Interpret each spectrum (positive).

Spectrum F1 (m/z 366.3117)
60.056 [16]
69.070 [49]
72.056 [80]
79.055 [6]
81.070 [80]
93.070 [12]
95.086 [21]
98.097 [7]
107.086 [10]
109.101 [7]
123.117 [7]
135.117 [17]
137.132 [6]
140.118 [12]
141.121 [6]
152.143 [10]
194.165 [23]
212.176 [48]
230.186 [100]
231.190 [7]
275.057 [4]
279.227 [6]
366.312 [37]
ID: By mass alone: 152.143 C10H18N+, 140.118 C7H14N3+, 137.132 C10H17+, 109.101 C8H13+, 107.086 C8H11+, 98.097 C6H12N+, 95.086 C7H11+, 93.070 C7H9+, 81.070 C6H9+, 79.055 C6H7+, 69.070 C5H9+. RT 4.6 min.

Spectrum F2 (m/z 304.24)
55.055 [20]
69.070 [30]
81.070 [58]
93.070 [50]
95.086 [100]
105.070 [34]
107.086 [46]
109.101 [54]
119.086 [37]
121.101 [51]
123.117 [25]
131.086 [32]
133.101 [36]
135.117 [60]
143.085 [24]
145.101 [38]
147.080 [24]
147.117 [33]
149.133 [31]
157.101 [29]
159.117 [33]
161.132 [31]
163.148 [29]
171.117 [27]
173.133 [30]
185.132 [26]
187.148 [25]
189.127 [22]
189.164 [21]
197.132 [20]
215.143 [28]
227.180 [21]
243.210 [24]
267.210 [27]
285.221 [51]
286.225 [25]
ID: By mass alone: 173.133 C13H17+, 171.117 C13H15+, 163.148 C12H19+, 161.132 C12H17+, 159.117 C12H15+, 157.101 C12H13+, 149.133 C11H17+, 147.117 C11H15+, 145.101 C11H13+, 143.085 C11H11+, 131.086 C10H11+, 119.086 C9H11+, 109.101 C8H13+, 107.086 C8H11+, 105.070 C8H9+, 95.086 C7H11+, 93.070 C7H9+, 81.070 C6H9+, 69.070 C5H9+, 55.055 C4H7+. RT 4.6 min.

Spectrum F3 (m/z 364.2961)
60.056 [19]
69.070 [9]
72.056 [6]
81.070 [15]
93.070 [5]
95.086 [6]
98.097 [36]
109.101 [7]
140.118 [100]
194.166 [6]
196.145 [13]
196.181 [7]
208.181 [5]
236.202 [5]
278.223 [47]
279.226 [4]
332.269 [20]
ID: By mass alone: 140.118 C7H14N3+, 109.101 C8H13+, 98.097 C6H12N+, 95.086 C7H11+, 93.070 C7H9+, 81.070 C6H9+, 69.070 C5H9+. RT 4.6 min.

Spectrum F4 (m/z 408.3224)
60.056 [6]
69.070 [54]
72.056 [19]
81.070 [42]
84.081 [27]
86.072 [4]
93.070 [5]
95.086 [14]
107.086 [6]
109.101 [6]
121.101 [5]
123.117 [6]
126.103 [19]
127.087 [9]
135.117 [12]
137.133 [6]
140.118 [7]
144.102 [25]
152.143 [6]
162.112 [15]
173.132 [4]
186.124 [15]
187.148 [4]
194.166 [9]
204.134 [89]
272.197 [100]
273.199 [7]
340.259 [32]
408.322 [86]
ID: By mass alone: 152.143 C10H18N+, 144.102 C7H14NO2+, 140.118 C7H14N3+, 137.133 C10H17+, 126.103 C6H12N3+, 109.101 C8H13+, 107.086 C8H11+, 95.086 C7H11+, 93.070 C7H9+, 84.081 C5H10N+, 81.070 C6H9+, 69.070 C5H9+. Possible markers: 84.081 (lysine or pipecolate immonium). RT 4.6 min.

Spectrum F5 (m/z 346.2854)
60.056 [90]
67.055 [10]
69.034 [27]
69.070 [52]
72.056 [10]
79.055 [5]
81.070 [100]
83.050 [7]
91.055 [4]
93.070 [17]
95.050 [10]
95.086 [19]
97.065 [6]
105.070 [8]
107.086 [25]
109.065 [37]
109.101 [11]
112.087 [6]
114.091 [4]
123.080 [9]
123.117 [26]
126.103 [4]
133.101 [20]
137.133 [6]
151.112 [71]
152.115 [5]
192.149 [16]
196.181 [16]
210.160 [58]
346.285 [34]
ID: By mass alone: 137.133 C10H17+, 112.087 C5H10N3+, 109.101 C8H13+, 109.065 C7H9O+, 107.086 C8H11+, 105.070 C8H9+, 97.065 C6H9O+, 95.086 C7H11+, 95.050 C6H7O+, 93.070 C7H9+, 83.050 C5H7O+, 81.070 C6H9+, 69.070 C5H9+, 69.034 C4H5O+, 67.055 C5H7+. RT 4.6 min.

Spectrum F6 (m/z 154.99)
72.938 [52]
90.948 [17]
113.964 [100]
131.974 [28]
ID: Reads as inorganic or metal-containing ion. (p = 0.80). RT 4.6 min.

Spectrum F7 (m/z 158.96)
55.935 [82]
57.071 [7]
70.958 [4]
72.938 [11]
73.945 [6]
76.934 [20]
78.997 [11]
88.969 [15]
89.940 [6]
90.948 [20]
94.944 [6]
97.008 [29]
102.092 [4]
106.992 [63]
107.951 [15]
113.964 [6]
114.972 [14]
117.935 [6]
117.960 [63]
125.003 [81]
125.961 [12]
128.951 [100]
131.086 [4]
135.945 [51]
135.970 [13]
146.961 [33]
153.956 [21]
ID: Reads as inorganic or metal-containing ion. (p = 0.80). RT 4.6 min.

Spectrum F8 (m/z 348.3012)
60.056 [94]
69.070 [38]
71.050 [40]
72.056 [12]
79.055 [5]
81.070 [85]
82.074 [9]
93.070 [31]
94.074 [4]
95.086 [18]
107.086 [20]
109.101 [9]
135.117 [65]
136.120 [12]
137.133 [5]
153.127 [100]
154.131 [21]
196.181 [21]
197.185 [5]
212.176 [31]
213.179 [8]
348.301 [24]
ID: By mass alone: 137.133 C10H17+, 109.101 C8H13+, 107.086 C8H11+, 95.086 C7H11+, 93.070 C7H9+, 81.070 C6H9+, 79.055 C6H7+, 71.050 C4H7O+, 69.070 C5H9+. RT 4.6 min.

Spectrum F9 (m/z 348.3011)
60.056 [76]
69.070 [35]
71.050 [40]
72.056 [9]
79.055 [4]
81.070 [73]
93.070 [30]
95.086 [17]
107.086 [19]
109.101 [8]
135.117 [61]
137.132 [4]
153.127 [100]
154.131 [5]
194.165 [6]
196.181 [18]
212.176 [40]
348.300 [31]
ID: By mass alone: 109.101 C8H13+, 107.086 C8H11+, 95.086 C7H11+, 93.070 C7H9+, 81.070 C6H9+, 71.050 C4H7O+, 69.070 C5H9+. RT 4.6 min.

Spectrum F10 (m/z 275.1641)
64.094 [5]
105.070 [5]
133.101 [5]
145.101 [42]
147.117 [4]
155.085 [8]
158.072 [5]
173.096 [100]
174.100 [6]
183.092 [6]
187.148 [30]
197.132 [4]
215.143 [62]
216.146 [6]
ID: By mass alone: 155.085 C12H11+, 145.101 C11H13+. RT 4.6 min.

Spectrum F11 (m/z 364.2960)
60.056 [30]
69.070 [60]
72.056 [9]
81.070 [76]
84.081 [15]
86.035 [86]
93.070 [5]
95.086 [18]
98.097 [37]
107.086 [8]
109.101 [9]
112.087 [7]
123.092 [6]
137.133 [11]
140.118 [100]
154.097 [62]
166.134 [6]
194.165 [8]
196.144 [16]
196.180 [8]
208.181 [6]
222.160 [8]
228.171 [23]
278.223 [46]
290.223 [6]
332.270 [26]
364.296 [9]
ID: By mass alone: 166.134 C9H16N3+, 154.097 C7H12N3O+, 140.118 C7H14N3+, 137.133 C10H17+, 123.092 C7H11N2+, 109.101 C8H13+, 107.086 C8H11+, 98.097 C6H12N+, 95.086 C7H11+, 93.070 C7H9+, 84.081 C5H10N+, 81.070 C6H9+, 69.070 C5H9+. RT 4.6 min.

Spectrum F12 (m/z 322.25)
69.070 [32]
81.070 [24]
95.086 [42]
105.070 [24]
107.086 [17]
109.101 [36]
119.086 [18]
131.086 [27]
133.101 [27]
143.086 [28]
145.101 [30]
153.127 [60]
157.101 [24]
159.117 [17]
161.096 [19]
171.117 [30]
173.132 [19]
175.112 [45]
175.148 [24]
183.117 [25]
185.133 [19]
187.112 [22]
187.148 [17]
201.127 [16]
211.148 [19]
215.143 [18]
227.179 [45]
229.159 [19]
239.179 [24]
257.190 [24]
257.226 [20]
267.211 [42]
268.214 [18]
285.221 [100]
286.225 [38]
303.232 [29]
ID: By mass alone: 173.132 C13H17+, 171.117 C13H15+, 159.117 C12H15+, 157.101 C12H13+, 145.101 C11H13+, 143.086 C11H11+, 131.086 C10H11+, 119.086 C9H11+, 109.101 C8H13+, 107.086 C8H11+, 105.070 C8H9+, 95.086 C7H11+, 81.070 C6H9+, 69.070 C5H9+. RT 4.6 min.

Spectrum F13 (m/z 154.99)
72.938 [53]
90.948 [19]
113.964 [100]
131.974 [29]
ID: Reads as inorganic or metal-containing ion. (p = 0.80). RT 4.7 min.

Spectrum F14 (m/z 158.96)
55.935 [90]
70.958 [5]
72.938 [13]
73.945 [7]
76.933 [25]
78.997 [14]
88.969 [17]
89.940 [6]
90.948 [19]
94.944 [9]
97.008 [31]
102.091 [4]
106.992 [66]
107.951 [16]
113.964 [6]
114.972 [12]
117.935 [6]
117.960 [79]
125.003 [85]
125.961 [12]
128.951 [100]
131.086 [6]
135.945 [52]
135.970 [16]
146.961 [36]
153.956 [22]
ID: Likely calcium adduct ion: CaC4H2NO2Na+. (p = 0.69). RT 4.7 min.

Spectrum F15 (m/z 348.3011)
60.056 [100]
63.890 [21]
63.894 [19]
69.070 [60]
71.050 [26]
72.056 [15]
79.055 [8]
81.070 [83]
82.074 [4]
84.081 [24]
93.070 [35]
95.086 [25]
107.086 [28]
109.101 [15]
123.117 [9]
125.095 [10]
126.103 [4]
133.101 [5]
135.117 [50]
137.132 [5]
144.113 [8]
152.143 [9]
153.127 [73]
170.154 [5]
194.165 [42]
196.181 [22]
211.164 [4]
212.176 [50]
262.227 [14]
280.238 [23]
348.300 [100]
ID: By mass alone: 152.143 C10H18N+, 144.113 C6H14N3O+, 137.132 C10H17+, 109.101 C8H13+, 107.086 C8H11+, 95.086 C7H11+, 93.070 C7H9+, 84.081 C5H10N+, 81.070 C6H9+, 79.055 C6H7+, 71.050 C4H7O+, 69.070 C5H9+. Possible markers: 84.081 (lysine or pipecolate immonium). RT 4.7 min.

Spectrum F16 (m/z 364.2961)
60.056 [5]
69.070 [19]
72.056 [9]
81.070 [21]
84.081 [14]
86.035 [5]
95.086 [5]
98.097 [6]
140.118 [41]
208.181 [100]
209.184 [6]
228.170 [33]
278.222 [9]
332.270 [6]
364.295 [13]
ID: By mass alone: 140.118 C7H14N3+, 98.097 C6H12N+, 84.081 C5H10N+, 81.070 C6H9+, 69.070 C5H9+. RT 4.7 min.

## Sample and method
Source: Euphorbiaceae
MS platform: Q-Exactive Plus
Preparation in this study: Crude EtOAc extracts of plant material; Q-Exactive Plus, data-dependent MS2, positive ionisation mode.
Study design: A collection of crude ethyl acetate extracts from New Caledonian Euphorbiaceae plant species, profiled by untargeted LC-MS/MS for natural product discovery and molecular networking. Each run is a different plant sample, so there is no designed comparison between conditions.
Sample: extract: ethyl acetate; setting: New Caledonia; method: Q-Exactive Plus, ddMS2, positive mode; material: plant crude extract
Data set: New Caledonian Euphorbiaceae part1
Tags: euphorbiaceae, new-caledonia
